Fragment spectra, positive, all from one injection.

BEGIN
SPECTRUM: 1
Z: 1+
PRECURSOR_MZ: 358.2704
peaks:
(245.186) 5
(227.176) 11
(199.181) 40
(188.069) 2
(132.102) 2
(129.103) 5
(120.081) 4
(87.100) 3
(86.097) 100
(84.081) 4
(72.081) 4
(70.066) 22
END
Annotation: C18H36N3O4+; most likely C18H35N3O4 as [M+H]+. No structure assigned. RT 190 s.
Structure candidates for C18H35N3O4 [M+H]+, most likely first: 0.15 Leu-leu-leu, CC(C)CC(N)C(=O)NC(CC(C)C)C(=O)NC(CC(C)C)C(=O)O; 0.04 Ile-Ile-Ile, CCC(C)C(N)C(=O)NC(C(=O)NC(C(=O)O)C(C)CC)C(C)CC; 0.81 something else

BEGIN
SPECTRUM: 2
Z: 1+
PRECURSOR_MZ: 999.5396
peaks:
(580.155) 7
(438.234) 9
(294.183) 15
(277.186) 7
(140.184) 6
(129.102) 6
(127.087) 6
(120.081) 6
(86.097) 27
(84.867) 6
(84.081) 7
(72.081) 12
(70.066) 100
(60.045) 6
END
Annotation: Best ion formula, uncertain: C54H75N6O12+. This ion alone may not settle the call. RT 188 s.

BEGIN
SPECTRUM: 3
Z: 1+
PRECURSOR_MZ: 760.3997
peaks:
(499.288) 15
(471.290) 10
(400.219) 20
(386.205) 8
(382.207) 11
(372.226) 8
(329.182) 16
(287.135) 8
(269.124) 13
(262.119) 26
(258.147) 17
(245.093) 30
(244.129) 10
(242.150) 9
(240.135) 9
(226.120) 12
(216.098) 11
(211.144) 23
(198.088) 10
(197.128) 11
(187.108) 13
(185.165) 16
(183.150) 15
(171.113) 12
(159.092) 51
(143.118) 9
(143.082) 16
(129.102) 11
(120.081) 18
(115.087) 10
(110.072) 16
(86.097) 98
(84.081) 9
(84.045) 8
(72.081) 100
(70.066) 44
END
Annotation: Main product ions: 86.097 C5H12N+, 72.081 C4H10N+. C35H54N9O10+; most likely C35H53N9O10 as [M+H]+. No structure assigned. Likely class: Polypeptides. RT 188 s.

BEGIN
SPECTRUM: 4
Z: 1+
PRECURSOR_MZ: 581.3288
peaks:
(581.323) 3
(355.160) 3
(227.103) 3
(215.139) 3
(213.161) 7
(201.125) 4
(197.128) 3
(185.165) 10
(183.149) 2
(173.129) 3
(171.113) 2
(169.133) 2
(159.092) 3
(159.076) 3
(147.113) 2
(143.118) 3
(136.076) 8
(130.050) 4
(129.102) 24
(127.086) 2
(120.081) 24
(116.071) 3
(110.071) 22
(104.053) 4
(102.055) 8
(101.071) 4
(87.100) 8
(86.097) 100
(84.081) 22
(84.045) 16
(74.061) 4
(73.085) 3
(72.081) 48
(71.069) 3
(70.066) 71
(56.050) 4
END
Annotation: Small ions: 86.097 C5H12N+, 72.081 C4H10N+, 70.066 C4H8N+. Often a marker: 86.097 (leucine or isoleucine immonium), 70.066 (proline immonium); isomers are possible. Formula candidates: C27H45N6O8+ 0.19. RT 193 s.

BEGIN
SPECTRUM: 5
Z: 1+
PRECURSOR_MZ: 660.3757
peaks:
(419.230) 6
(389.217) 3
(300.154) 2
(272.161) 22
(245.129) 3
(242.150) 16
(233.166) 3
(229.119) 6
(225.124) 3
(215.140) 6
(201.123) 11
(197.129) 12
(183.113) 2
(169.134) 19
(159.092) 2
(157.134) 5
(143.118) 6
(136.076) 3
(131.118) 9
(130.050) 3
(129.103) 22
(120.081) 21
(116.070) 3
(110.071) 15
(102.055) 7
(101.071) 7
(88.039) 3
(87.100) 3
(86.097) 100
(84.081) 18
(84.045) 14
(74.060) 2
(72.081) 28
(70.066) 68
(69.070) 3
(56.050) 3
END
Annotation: Small ions: 86.097 C5H12N+, 72.081 C4H10N+, 70.066 C4H8N+. Often a marker: 86.097 (leucine or isoleucine immonium), 70.066 (proline immonium); isomers are possible. RT 192 s.

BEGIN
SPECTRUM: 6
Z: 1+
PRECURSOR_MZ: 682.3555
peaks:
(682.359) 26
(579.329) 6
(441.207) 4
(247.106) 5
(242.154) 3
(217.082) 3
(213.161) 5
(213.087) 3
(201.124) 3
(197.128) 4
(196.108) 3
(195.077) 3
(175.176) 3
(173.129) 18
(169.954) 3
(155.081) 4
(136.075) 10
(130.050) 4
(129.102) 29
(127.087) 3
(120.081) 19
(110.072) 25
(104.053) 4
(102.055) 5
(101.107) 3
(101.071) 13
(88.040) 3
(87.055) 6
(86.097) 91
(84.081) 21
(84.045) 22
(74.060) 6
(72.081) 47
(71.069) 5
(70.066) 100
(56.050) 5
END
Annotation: Best ion formula, uncertain: C32H49N7NaO8+. This ion alone may not settle the call. RT 190 s.

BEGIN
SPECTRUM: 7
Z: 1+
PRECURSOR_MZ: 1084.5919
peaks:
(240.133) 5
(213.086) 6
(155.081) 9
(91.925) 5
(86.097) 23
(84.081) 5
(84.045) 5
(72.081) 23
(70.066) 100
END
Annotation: Small ions: 86.097 C5H12N+, 72.081 C4H10N+, 70.066 C4H8N+. Often a marker: 86.097 (leucine or isoleucine immonium), 70.066 (proline immonium); isomers are possible. RT 190 s.

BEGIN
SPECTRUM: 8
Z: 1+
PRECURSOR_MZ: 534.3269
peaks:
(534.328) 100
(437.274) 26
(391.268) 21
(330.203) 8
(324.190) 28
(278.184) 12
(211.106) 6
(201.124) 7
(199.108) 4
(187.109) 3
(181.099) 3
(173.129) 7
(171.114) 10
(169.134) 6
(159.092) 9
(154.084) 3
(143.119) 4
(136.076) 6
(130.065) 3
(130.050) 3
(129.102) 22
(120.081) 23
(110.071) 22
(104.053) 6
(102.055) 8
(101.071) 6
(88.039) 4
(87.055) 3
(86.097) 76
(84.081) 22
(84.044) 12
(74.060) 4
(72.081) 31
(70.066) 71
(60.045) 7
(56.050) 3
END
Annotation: C25H45N5NaO6+; most likely C25H45N5O6 as [M+Na]+. No structure assigned. This ion alone may not settle the call. RT 189 s.

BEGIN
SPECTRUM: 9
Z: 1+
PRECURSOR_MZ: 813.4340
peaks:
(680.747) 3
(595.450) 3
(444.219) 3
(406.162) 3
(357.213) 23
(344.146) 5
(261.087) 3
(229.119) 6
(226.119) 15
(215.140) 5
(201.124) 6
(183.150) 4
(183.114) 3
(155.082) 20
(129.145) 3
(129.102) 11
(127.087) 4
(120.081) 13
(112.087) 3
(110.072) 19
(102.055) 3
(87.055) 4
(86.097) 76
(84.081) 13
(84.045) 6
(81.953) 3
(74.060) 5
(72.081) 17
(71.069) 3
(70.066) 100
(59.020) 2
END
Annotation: Main product ions: 226.119 C10H16N3O3+, 155.082 C7H11N2O2+, 110.072 C5H8N3+, 86.097 C5H12N+, 72.081 C4H10N+, 70.066 C4H8N+. Best ion formula, uncertain: C36H61N8O13+. RT 195 s.

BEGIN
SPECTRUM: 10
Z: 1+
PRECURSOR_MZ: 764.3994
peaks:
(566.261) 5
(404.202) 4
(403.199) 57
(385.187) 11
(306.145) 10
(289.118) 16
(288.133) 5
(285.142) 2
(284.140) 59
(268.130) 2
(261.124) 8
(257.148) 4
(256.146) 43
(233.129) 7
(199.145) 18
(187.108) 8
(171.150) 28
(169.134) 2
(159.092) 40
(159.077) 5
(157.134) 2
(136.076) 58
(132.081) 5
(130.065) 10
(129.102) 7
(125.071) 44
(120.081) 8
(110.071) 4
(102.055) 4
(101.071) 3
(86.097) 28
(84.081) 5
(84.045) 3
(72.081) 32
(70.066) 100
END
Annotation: Fragments: 284.140 C16H18N3O2+, 136.076 C8H10NO+, 70.066 C4H8N+. Likely CC(C)C(N)C(=O)NC(C(=O)NC(Cc1ccc(O)cc1)C(=O)N1CCCC1C(=O)NC(Cc1c[nH]c2ccccc12)C(=O)NC(C(=O)O)C(C)O)C(C)C or a close isomer (C39H53N7O9, [M+H]+). RT 194 s.
Structure candidates for C39H53N7O9 [M+H]+, most likely first: 0.78 CC(C)C(N)C(=O)NC(C(=O)NC(Cc1ccc(O)cc1)C(=O)N1CCCC1C(=O)NC(Cc1c[nH]c2ccccc12)C(=O)NC(C(=O)O)C(C)O)C(C)C; 0.22 something else

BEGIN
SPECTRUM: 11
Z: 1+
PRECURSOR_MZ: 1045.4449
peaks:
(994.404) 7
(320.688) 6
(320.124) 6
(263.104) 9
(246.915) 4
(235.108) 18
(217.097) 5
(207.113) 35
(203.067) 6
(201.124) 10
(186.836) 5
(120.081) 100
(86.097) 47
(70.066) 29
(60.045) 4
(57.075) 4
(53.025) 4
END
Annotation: Fragments: 235.108 C12H15N2O3+, 207.113 C11H15N2O2+, 201.124 C9H17N2O3+, 120.081 C8H10N+, 86.097 C5H12N+, 70.066 C4H8N+. Best ion formula, uncertain: C46H65N10O18+. RT 188 s.

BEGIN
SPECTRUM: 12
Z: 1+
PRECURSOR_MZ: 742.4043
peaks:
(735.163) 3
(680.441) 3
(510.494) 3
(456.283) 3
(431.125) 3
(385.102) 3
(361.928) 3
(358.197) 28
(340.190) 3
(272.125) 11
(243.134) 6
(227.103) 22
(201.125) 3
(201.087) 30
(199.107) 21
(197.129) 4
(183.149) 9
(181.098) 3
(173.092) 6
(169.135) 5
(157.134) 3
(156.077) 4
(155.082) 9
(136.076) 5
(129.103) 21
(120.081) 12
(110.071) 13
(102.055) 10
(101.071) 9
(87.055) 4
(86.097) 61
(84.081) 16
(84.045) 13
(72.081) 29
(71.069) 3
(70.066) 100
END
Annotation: Small ions: 86.097 C5H12N+, 72.081 C4H10N+, 70.066 C4H8N+. Often a marker: 86.097 (leucine or isoleucine immonium), 70.066 (proline immonium); isomers are possible. RT 187 s.

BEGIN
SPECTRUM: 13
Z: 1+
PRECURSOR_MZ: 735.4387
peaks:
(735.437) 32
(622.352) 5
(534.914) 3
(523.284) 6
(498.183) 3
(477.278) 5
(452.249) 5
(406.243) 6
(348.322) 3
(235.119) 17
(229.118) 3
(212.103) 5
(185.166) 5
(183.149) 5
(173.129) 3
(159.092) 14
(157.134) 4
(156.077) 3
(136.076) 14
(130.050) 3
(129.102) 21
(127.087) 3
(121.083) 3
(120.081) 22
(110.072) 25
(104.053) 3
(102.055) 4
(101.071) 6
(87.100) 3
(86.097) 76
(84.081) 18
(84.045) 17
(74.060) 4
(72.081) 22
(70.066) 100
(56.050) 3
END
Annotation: Best ion formula, uncertain: C35H59N8O9+. This ion alone may not settle the call. RT 196 s.

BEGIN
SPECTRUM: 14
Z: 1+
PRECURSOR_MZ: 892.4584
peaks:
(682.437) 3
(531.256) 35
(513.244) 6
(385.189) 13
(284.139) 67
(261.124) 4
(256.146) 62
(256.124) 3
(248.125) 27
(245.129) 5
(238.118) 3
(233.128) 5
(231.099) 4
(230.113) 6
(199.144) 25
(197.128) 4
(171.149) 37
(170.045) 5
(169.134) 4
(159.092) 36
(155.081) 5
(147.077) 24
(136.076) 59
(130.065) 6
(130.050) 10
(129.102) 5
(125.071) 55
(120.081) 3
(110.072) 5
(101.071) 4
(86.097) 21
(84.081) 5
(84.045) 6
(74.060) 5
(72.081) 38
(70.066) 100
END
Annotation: Fragment formulas: 284.139 C16H18N3O2+, 256.146 C15H18N3O+, 136.076 C8H10NO+, 70.066 C4H8N+. Likely CC(C)C(N)C(=O)NC(C(=O)NC(Cc1ccc(O)cc1)C(=O)N1CCCC1C(=O)NC(Cc1c[nH]c2ccccc12)C(=O)NC(C(=O)NC(CCC(N)=O)C(=O)O)C(C)O)C(C)C or a close isomer (C44H61N9O11, [M+H]+). Likely class: Polypeptides. RT 189 s.
Structure candidates for C44H61N9O11 [M+H]+, most likely first: 0.77 CC(C)C(N)C(=O)NC(C(=O)NC(Cc1ccc(O)cc1)C(=O)N1CCCC1C(=O)NC(Cc1c[nH]c2ccccc12)C(=O)NC(C(=O)NC(CCC(N)=O)C(=O)O)C(C)O)C(C)C; 0.23 something else

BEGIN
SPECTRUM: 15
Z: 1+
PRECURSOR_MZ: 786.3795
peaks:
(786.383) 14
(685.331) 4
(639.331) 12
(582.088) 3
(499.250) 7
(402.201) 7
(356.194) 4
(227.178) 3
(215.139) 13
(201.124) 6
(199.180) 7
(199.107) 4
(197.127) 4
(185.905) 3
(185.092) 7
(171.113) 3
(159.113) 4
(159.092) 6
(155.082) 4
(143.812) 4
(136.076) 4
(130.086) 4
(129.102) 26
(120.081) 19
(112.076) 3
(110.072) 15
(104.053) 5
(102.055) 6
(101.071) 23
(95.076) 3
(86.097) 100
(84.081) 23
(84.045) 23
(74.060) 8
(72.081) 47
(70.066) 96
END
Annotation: Likely CC(C)C(N)C(=O)NC(C(=O)NC(Cc1ccc(O)cc1)C(=O)N1CCCC1C(=O)NC(Cc1c[nH]c2ccccc12)C(=O)NC(C(=O)O)C(C)O)C(C)C or a close isomer (C39H53N7O9, [M+Na]+). This ion alone may not settle the call. RT 193 s.

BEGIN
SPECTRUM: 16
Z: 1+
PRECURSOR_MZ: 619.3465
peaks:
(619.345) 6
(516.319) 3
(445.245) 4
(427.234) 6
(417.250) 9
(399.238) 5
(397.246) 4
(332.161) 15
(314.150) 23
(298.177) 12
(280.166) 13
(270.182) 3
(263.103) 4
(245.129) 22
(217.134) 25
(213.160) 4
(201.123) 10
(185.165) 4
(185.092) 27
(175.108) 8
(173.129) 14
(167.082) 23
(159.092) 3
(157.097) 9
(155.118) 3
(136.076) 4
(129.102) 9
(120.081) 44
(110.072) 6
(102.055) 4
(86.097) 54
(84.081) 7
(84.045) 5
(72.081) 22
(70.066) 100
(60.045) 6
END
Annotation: Fragments: 314.150 C17H20N3O3+, 217.134 C13H17N2O+, 185.092 C8H13N2O3+, 120.081 C8H10N+, 86.097 C5H12N+, 70.066 C4H8N+. C30H47N6O8+; most likely C30H46N6O8 as [M+H]+. No structure assigned. RT 188 s.
Structure candidates for C30H46N6O8 [M+H]+, most likely first: 0.10 CC(C)CC(NC(=O)C(CO)NC(=O)C1CCCN1C(=O)C(N)Cc1ccccc1)C(=O)NC(C(=O)NCC(=O)O)C(C)C (in silico); 0.03 CCC(C)C(NC(=O)C(CO)NC(=O)C1CCCN1C(=O)C(N)Cc1ccccc1)C(=O)NC(C(=O)NCC(=O)O)C(C)C (in silico); 0.87 something else

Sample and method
Organism or sample type: Mus musculus
Mass spectrometer: Q Exactive
Sample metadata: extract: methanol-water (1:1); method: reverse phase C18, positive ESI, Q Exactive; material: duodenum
Study: ABX 3D Mouse Plates 1-16
Accession: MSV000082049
